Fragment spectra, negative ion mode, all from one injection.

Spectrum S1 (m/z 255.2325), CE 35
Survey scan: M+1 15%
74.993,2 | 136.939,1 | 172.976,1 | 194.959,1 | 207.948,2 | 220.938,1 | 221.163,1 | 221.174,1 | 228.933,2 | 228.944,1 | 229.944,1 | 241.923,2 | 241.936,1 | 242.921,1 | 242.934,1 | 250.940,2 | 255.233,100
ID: Ion formula C16H31O2-; adduct and structure open. tR 16.4 min.

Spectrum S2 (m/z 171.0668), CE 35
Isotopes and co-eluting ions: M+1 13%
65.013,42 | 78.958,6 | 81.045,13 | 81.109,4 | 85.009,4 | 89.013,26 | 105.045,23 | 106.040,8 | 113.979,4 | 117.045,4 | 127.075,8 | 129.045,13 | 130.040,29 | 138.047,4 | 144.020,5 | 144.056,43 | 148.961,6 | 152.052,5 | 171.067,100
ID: Tentative composition C9H7N4-. Possibly formed in the source. tR 16.2 min.

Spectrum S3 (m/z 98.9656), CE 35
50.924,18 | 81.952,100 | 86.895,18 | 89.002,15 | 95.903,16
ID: Reads as inorganic or metal-containing ion. (p = 0.65) The spectrum may be mixed. tR 16.3 min.

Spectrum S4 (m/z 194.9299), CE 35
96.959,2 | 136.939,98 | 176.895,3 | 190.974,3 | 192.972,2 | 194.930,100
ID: Reads as inorganic or metal-containing ion. (p = 0.80). tR 16.2 min.

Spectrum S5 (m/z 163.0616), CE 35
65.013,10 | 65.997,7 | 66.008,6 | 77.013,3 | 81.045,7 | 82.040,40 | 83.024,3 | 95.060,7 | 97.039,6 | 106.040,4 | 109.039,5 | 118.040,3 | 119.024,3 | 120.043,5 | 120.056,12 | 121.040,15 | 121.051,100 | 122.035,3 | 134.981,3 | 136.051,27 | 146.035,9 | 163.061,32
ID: Neutral losses: HCN to 136.051, C2H2O to 121.051, HNCO to 120.056. Low-mass fragments fit 121.051 C4H9O4-. No confident formula. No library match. tR 16.2 min.

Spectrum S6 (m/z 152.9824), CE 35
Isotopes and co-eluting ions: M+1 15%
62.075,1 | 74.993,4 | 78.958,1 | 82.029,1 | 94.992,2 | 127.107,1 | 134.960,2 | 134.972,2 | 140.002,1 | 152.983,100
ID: Tentative composition C6HO5-. Possibly formed in the source. tR 16.5 min.

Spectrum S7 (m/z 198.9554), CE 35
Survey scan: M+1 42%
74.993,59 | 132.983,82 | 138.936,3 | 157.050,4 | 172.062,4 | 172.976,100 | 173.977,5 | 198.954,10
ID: Reads as inorganic or metal-containing ion. (p = 0.80). tR 16.1 min.

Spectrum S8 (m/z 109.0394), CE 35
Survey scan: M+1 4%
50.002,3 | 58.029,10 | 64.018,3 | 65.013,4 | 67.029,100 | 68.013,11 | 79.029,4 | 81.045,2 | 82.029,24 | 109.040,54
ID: Neutral losses: HCN to 82.029, C2H2O to 67.029. No confident formula. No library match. tR 16.2 min.

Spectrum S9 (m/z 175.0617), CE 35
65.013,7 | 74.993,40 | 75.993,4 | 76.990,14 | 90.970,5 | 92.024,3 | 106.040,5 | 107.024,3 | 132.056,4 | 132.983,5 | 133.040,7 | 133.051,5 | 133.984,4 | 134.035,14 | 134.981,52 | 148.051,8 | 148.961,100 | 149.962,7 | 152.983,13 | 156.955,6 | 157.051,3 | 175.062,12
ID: Tentative composition C7H11O5-. Some main peaks are unassigned, so the spectrum may be mixed. The spectrum may be mixed. tR 16.5 min.

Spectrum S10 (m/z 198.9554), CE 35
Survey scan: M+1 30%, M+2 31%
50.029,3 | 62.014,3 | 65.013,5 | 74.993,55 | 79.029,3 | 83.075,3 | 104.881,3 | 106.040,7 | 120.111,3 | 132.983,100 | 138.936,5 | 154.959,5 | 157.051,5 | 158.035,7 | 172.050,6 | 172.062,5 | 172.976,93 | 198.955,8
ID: Reads as inorganic or metal-containing ion. (p = 0.80). tR 16.4 min.

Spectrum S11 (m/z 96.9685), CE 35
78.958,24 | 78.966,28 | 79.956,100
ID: Reads as inorganic or metal-containing ion. This scan alone may not settle the call. (p = 0.78) The spectrum may be mixed. tR 16.2 min.

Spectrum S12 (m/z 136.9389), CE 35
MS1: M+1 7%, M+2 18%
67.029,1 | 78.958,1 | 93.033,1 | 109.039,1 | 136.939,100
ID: Reads as inorganic or metal-containing ion. This scan alone may not settle the call. (p = 0.78). tR 16.5 min.

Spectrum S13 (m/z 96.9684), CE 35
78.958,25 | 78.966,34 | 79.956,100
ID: Reads as inorganic or metal-containing ion. This scan alone may not settle the call. (p = 0.78) The spectrum may be mixed. tR 16.4 min.

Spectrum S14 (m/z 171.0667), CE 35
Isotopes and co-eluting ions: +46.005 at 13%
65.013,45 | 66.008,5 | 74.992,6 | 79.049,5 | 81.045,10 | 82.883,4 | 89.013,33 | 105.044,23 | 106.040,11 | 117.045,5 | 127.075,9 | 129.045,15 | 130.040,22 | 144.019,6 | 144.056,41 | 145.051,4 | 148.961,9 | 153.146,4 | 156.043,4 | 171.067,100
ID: Neutral losses: HCN to 144.056. Low-mass fragments fit 145.051 C6H9O4-. No confident formula. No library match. tR 16.4 min.

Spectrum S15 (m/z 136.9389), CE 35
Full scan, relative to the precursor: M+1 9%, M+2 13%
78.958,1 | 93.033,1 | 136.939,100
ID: Reads as inorganic or metal-containing ion. This scan alone may not settle the call. (p = 0.78). tR 16.3 min.

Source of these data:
Acquired on: Q Exactive
Run details: time: 0 hours; latitude and longitude as deposited: 48.15 N, 123.01 W; dose: 90 nM; treatment: 13C7,15N-labelled homarine; material: marine particulate matter on filter; method: HILIC negative mode DDA; setting: Puget Sound seawater, 8 m depth, summer
Dataset: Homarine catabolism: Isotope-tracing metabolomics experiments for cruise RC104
